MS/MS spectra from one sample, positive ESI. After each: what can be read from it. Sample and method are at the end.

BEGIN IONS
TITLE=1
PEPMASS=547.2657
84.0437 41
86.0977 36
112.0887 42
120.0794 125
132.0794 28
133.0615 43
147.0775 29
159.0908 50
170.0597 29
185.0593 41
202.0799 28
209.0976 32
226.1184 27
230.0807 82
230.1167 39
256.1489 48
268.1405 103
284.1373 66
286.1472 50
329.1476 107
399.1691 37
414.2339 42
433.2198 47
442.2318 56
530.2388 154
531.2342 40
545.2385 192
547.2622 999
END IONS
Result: Precursor loses NH3 to 530.2388. Fragments with one fitting formula: 159.0908 C10H11N2+, 84.0437 C4H6NO+. No formula scored well. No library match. Retention 1.5 min.

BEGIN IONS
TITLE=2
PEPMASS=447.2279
86.0955 97 C5H12N+
130.0488 78
147.0769 59 C5H11N2O3+
166.0538 78 C5H12NO3S+
173.1296 56
199.1091 62
229.1563 61
244.1303 175
245.1148 159 C13H15N3O2+•
263.1066 999 C10H19N2O4S+
264.1096 97
447.2295 40 C19H35N4O6S+ precursor
END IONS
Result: Tentative composition C19H35N4O6S+. Confidence 0.63. Retention 1.5 min.

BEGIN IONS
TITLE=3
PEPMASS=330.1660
84.0429 256
84.0761 85
86.0955 594 C5H12N+
88.0397 65 C3H6NO2+
102.0544 73 C4H8NO2+
106.0494 826 C3H8NO3+
110.0734 116
116.0351 65 C4H6NO3+
116.0710 122 C5H10NO2+
129.0964 119
130.0427 93
155.0819 85 C7H11N2O2+
155.1225 69
158.0924 64 C6H12N3O2+
161.0653 65
197.1277 999 C10H17N2O2+
198.1259 72
225.1235 211 C11H17N2O3+
229.1541 140 C11H21N2O3+
240.1408 77
243.1409 70
244.1254 91
250.1173 82 C12H16N3O3+
279.1662 95
289.1541 70
294.1402 70
301.1620 88
312.1501 131
END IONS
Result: Tentative composition C14H24N3O6+. Confidence 0.60. Retention 1.5 min.

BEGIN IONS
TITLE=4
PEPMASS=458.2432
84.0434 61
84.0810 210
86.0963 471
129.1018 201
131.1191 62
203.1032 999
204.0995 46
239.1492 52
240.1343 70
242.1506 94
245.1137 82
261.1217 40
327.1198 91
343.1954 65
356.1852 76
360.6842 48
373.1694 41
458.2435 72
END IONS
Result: Fragments with one fitting formula: 86.0963 C5H12N+, 84.0810 C5H10N+. No formula scored well. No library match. Retention 1.6 min.

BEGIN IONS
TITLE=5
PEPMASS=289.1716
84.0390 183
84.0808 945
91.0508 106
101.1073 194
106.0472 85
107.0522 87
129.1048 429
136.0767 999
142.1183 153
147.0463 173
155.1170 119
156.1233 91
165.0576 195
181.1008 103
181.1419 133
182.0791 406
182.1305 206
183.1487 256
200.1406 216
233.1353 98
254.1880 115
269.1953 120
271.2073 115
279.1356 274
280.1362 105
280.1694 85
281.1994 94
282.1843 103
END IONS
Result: Fragments with one fitting formula: 101.1073 C5H13N2+, 84.0808 C5H10N+. No formula scored well. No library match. Retention 1.6 min.

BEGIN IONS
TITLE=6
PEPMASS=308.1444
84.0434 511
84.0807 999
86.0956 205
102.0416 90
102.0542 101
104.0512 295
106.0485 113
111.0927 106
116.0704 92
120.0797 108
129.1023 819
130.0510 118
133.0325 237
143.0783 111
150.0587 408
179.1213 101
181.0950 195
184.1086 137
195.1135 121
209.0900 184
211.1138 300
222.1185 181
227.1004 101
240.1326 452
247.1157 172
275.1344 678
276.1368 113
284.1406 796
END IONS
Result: Fragments with one fitting formula: 116.0704 C5H10NO2+, 111.0927 C6H11N2+, 102.0542 C4H8NO2+, 86.0956 C5H12N+, 84.0807 C5H10N+. No formula scored well. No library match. Retention 1.6 min.

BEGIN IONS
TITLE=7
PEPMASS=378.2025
91.0552 48 C7H7+
116.0700 839 C5H10NO2+
117.0721 44
119.0495 56 C8H7O+
136.0753 999 C8H10NO+
137.0793 51
215.1413 56
235.1447 967 C13H19N2O2+
236.1482 115
263.1395 337 C14H19N2O3+
END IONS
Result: [M+H]+ of C19H27N3O5; probably Tyr-Val-Pro, CC(C)C(NC(=O)C(N)Cc1ccc(O)cc1)C(=O)N1CCCC1C(=O)O or a near isomer. Class: Carboxylic acids and derivatives. Confidence 0.70. Retention 1.6 min.
Candidates for C19H27N3O5 [M+H]+, with the chance of each: Tyr-Val-Pro, CC(C)C(NC(=O)C(N)Cc1ccc(O)cc1)C(=O)N1CCCC1C(=O)O, p=0.70; Val-Tyr-Pro, CC(C)C(N)C(=O)NC(Cc1ccc(O)cc1)C(=O)N1CCCC1C(=O)O, p=0.12; not listed, p=0.18

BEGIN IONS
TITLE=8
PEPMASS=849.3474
86.0956 46 C5H12N+
140.0708 61 C7H10NO2+
199.0728 42 C9H7N6+
203.1027 233
213.0867 41 C9H13N2O4+
217.0836 53 C9H9N6O+
227.0663 63
231.0973 136
244.0931 49
245.0768 239
262.1037 74
328.1165 67
346.1241 230
358.1596 42
375.1906 49
447.1627 31
457.1560 35
475.1660 87
476.1676 33
560.2595 45
588.2474 136
589.2505 31
619.2562 36
698.2985 37
716.3073 127
717.3113 33
831.3437 32
849.3456 999 C33H53N8O18+ precursor
END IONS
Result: C33H53N8O18+; most likely C33H52N8O18 as [M+H]+. No structure assigned. Class: Carboxylic acids and derivatives. Confidence 0.81. Retention 1.7 min.

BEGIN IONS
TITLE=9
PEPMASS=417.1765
86.0976 165
125.0695 353
130.0647 169 C9H8N+
132.0797 197 C9H10N+
144.0810 206 C10H10N+
159.0913 801 C10H11N2+
169.1350 177
170.0596 151 C11H8NO+
183.1491 218 C10H19N2O+
197.1287 466 C10H17N2O2+
198.1302 73
211.1442 132 C11H19N2O2+
219.1104 458
237.1221 128 C12H17N2O3+
256.1453 999 C15H18N3O+
257.1477 73
284.1400 947 C16H18N3O2+
285.1445 179
303.0982 408 C15H15N2O5+
304.1029 65
310.2136 171
316.1865 542
317.1901 85
320.1255 851
321.1260 119
353.1766 69
415.2577 525
417.1790 978 C20H25N4O6+ precursor
END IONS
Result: [M+H]+ of C20H24N4O6; probably O=C(O)CC(NC(=O)C(Cc1c[nH]c2ccccc12)NC(=O)C1CCCN1)C(=O)O or a near isomer. Confidence 0.78. Retention 1.7 min.
Candidates for C20H24N4O6 [M+H]+, with the chance of each: O=C(O)CC(NC(=O)C(Cc1c[nH]c2ccccc12)NC(=O)C1CCCN1)C(=O)O, p=0.78; not listed, p=0.22

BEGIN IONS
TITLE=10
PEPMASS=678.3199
130.0486 68
147.0764 142 C5H11N2O3+
165.0772 86 C7H9N4O+
179.0920 81
189.0774 40 C9H9N4O+
190.0604 196 C9H8N3O2+
193.0712 111
207.0876 139
217.0710 62
218.0580 39
227.1026 41
235.0832 654 C10H11N4O3+
236.0843 82
244.1298 525
245.1322 31
294.1212 119
304.1050 282
305.1063 50
322.1140 405
323.1172 63
331.1625 27
389.1930 43
407.2027 66
417.1922 41
435.1995 275
436.2029 45
678.3196 999 C29H44N9O10+ precursor
END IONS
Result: C29H44N9O10+; most likely C29H43N9O10 as [M+H]+. No structure assigned. Confidence 0.74. Retention 1.7 min.

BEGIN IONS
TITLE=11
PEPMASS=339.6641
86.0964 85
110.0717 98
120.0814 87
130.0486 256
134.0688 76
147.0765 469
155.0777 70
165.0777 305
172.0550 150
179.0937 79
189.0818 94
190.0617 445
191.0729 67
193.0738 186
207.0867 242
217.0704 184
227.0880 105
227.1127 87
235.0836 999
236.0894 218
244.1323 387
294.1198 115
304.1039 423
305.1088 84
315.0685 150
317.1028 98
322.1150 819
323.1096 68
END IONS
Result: Fragments with one fitting formula: 120.0814 C8H10N+, 86.0964 C5H12N+. No formula scored well. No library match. Retention 1.7 min.

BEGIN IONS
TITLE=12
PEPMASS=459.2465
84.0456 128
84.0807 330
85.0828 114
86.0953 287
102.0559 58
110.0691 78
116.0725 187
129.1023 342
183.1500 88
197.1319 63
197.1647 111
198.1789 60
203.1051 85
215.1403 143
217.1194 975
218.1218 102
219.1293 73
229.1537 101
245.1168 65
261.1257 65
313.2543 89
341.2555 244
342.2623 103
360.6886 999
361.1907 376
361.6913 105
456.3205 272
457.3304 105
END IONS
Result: Fragments with one fitting formula: 102.0559 C4H8NO2+, 84.0807 C5H10N+. No formula scored well. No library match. Retention 1.8 min.

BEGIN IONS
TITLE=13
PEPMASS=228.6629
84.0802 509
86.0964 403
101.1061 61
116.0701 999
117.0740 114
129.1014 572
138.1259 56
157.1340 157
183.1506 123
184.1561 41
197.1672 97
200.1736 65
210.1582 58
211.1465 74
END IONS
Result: No formula scored well. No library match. Retention 1.8 min.

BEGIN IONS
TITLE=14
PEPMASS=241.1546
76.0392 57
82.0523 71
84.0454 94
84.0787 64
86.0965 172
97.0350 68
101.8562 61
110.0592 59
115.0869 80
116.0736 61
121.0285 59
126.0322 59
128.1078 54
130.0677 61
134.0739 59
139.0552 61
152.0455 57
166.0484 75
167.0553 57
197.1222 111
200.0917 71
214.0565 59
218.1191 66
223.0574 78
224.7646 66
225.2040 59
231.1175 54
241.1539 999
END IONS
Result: Tentative composition C12H21N2O3+. This scan alone may not settle the call. Retention 1.8 min.

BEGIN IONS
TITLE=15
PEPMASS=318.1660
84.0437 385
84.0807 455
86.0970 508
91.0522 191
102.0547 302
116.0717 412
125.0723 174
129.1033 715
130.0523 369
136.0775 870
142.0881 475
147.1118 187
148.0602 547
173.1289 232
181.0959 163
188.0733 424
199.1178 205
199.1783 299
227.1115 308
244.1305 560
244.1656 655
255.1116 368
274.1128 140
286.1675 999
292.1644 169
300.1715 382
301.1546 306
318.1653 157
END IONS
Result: Tentative composition C13H24N3O6+. This scan alone may not settle the call. Retention 1.8 min.

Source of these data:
Source: Escherichia coli
Mass spectrometer: maXis 4G
Preparation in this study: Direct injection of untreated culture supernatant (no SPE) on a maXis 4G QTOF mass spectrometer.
Material: culture supernatant
Method: direct injection, maXis 4G
Extract: untreated, no SPE
Setting: American Gut bloom isolates
Project: AMG Bloom Attack untreated supernatant
MassIVE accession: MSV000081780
